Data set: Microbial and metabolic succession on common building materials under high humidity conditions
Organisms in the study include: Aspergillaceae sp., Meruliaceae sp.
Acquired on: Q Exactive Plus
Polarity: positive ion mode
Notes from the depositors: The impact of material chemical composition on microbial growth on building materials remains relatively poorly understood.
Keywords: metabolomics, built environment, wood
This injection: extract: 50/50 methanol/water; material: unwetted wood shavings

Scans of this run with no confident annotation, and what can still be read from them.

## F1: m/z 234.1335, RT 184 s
72.9370 7
100.1118 13
101.0596 8 C5H9O2+
111.0439 22 C6H7O2+
113.9637 16
144.9948 8
155.0700 42 C8H11O3+ loss of C2H9NO2
163.0047 13
173.0806 60 C8H13O4+ loss of C2H7NO
189.0206 33
199.0960 10 C10H15O4+ loss of H2O + NH3
207.0309 13
217.1068 100 C10H17O5+ loss of NH3
218.1108 8
Interpretation: Tentatively Lactone G (AA-DEG), O=C1CCCCC(=O)OCCOCCO1 (C10H16O5, [M+NH4]+). Confidence 0.53.
Candidates for C10H16O5 [M+NH4]+, with the chance of each: Lactone G (AA-DEG), O=C1CCCCC(=O)OCCOCCO1, p=0.53; other, p=0.47

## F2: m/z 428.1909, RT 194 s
98.9836 7
137.0597 100 C8H9O2+
147.0444 5 C9H7O2+
149.0594 6 C9H9O2+
161.0601 19 C10H9O2+
185.9225 5
203.0703 23 C12H11O3+
221.0811 7 C12H13O4+
271.0965 6
297.1134 5
301.8310 5
306.2301 5
333.9897 5
393.3515 5
Interpretation: [M+NH4]+ of C20H26O9; a weak lead is COc1cc(C(O)C(CO)Oc2ccc(C(O)C(O)CO)cc2OC)ccc1O or something close to it. Confidence 0.51.
Candidates for C20H26O9 [M+NH4]+, with the chance of each: COc1cc(C(O)C(CO)Oc2ccc(C(O)C(O)CO)cc2OC)ccc1O, p=0.31; other, p=0.69

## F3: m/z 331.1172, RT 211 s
91.0542 100 C7H7+
92.0572 7
98.9842 54
120.1082 5
149.0234 55 C8H5O3+
149.0595 34 C9H9O2+
150.0278 6
253.8144 7
282.9474 6
Interpretation: Ion C18H19O6+, likely [M+H]+ of C18H18O6; structure open. Confidence 0.85.

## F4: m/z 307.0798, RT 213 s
50.9242 4
63.8826 5
79.0610 6
123.0443 7 C7H7O2+
127.0388 100 C6H7O3+
135.0441 10 C8H7O2+
155.0338 92 C7H7O4+
163.0391 32 C9H7O3+
244.9772 7
255.8808 8
271.0597 11 C15H11O5+ loss of 2 H2O
277.1087 6
285.8772 6
304.8921 6
Interpretation: [M+H]+ of C15H14O7; a weak lead is Leucocyanidin, Oc1cc(O)c2c(c1)OC(c1ccc(O)c(O)c1)C(O)C2O or something close to it. Confidence 0.55.
Candidates for C15H14O7 [M+H]+, with the chance of each: Leucocyanidin, Oc1cc(O)c2c(c1)OC(c1ccc(O)c(O)c1)C(O)C2O, p=0.25; Oc1ccc(C2Oc3cc(O)cc(O)c3C(O)C2O)c(O)c1, p=0.09; other, p=0.66

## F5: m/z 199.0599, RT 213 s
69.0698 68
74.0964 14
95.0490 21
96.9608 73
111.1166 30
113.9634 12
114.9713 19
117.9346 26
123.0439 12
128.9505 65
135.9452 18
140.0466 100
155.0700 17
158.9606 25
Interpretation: Ion C9H11O5+, likely [M+H]+ of C9H10O5; structure open. Some main peaks are unassigned, so the spectrum may be mixed.

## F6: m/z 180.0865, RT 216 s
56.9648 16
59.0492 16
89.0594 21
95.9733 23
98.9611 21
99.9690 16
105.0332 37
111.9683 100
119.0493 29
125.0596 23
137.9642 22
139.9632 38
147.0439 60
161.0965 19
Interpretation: Ion formula probably C6H14NO5+. Some main peaks are unassigned, so the spectrum may be mixed.

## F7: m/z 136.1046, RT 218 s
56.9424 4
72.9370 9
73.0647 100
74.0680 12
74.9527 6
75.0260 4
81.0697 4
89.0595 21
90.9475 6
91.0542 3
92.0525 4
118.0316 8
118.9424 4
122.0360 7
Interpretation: Likely 2-(2-Ethoxyethoxy)ethanol, CCOCCOCCO (C6H14O3, [M+H]+). Class: Organooxygen compounds. What was isolated is the M+1 isotope of that ion. Confidence 0.76.

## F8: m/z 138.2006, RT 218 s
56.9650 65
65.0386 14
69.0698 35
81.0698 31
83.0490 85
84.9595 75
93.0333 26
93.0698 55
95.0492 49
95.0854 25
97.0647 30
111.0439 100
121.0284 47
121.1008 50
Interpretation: No annotation.

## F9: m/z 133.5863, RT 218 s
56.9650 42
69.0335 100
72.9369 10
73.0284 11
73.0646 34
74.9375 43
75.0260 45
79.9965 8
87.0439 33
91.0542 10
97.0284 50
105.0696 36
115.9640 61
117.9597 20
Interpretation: No annotation.

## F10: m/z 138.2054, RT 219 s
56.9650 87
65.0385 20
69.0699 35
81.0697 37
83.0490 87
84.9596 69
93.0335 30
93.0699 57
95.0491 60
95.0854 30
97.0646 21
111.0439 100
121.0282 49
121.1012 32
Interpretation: No confident match or formula.

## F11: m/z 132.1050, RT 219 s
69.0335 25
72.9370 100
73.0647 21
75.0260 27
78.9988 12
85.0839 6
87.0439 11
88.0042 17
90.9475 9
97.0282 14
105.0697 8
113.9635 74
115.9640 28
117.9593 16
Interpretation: No annotation.

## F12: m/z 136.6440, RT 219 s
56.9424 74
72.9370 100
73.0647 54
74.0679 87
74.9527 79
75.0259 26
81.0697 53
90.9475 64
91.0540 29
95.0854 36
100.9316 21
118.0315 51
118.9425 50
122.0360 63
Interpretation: Unassigned.

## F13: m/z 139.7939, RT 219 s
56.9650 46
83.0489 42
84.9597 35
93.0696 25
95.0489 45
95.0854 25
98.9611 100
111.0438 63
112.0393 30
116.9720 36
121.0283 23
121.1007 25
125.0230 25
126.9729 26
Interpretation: Unknown.

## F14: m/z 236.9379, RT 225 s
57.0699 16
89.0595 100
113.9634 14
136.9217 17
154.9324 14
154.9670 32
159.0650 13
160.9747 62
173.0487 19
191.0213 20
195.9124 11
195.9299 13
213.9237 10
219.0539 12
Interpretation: Not annotated.

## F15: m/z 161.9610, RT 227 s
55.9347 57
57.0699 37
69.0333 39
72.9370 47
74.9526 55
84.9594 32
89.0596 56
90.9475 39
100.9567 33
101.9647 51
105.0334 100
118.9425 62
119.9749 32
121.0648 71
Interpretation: Unknown.

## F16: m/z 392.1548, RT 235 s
143.8591 5
149.0230 100 C8H5O3+
150.0265 8
150.8046 6
160.9503 4
164.9907 4
167.0696 90 C9H11O3+
171.9228 3
204.9203 4
213.0751 25 C10H13O5+
238.0870 5
261.1837 6
298.1357 5
346.9045 6
Interpretation: Composition C16H26NO10+; not identified further. This scan alone may not settle the call. Confidence 0.95.

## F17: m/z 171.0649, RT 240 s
65.0386 5 C5H5+
69.0697 4
83.0491 5 C5H7O+ loss of C3H4O3
93.0333 6 C6H5O+ loss of C2H6O3
111.0439 40 C6H7O2+ loss of C2H4O2
130.9662 12
139.0387 100 C7H7O3+ loss of CH4O
140.0420 6
171.0653 8 C8H11O4+ precursor
Interpretation: Ion C8H11O4+, likely [M+H]+ of C8H10O4; structure open. Confidence 0.89.

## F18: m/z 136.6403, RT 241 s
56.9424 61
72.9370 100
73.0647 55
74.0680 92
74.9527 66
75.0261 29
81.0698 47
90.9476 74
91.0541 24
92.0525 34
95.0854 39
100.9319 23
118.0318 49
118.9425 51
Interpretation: No annotation.

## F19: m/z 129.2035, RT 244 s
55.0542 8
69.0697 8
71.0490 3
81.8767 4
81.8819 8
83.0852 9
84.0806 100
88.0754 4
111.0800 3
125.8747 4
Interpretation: Not annotated.

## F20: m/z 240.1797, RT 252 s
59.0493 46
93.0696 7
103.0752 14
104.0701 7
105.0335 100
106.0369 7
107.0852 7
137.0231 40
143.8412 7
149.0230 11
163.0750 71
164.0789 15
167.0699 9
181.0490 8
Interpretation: Composition C10H26NO5+; not identified further.

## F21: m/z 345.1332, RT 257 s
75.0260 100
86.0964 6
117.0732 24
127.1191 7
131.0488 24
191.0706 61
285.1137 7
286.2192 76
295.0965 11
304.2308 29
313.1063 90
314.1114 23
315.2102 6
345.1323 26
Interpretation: Ion formula probably C19H21O6+. This scan alone may not settle the call. Some main peaks are unassigned, so the spectrum may be mixed.

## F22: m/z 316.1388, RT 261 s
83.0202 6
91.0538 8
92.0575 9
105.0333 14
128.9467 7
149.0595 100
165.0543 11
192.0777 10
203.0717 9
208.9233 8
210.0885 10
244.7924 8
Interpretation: Low-mass fragments fit 91.0538 C7H7+. Candidate ion formulas, none certain: C14H22NO7+ 0.37.

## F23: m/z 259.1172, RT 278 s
111.0440 11 C6H7O2+
137.0231 19 C7H5O3+
140.0468 4
155.0704 12 C8H11O3+
167.0698 100 C9H11O3+ loss of C3H8O3
168.0737 4
170.0569 55 C8H10O4+•
175.1114 4
198.9986 4
217.0089 5
235.0178 5
240.0237 17
Interpretation: Ion C12H19O6+, likely [M+H]+ of C12H18O6; structure open. Confidence 0.84.
Candidates for C12H18O6 [M+H]+, with the chance of each: 3-[4-(hydroxymethyl)-2,6-dimethoxyphenoxy]propane-1,2-diol, COc1cc(CO)cc(OC)c1OCC(O)CO, p=0.10; other, p=0.90

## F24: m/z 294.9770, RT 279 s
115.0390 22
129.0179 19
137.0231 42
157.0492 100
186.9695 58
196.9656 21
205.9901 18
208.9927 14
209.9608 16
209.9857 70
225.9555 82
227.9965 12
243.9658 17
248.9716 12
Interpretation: Mass differences fit CH2O2 to 248.9716.

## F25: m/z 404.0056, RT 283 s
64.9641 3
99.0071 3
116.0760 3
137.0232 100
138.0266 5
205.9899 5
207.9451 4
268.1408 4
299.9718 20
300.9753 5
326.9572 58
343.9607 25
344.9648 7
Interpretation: Reads as inorganic or metal-containing ion. Confidence 0.80.

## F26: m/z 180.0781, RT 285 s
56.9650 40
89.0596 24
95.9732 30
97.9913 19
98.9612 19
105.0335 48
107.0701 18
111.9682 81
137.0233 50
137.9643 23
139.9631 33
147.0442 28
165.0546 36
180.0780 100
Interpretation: Low-mass fragments fit 89.0596 C4H9O2+.

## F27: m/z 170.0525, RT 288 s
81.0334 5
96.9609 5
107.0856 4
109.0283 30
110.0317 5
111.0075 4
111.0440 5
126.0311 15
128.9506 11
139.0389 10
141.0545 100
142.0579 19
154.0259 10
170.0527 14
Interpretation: Ion C8H9O4+, likely [M+H]+ of C8H8O4; structure open. What was isolated is the M+1 isotope of that ion. Confidence 0.93.

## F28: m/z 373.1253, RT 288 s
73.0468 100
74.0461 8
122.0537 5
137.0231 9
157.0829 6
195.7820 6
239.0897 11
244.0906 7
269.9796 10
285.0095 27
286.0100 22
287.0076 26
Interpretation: Reads as siloxane background ion. Confidence 0.95.

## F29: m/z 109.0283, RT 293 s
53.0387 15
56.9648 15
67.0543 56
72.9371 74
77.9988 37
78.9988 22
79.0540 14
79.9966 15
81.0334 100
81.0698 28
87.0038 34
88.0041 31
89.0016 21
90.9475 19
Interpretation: Composition C6H5O2+; not identified further. Some main peaks are unassigned, so the spectrum may be mixed.
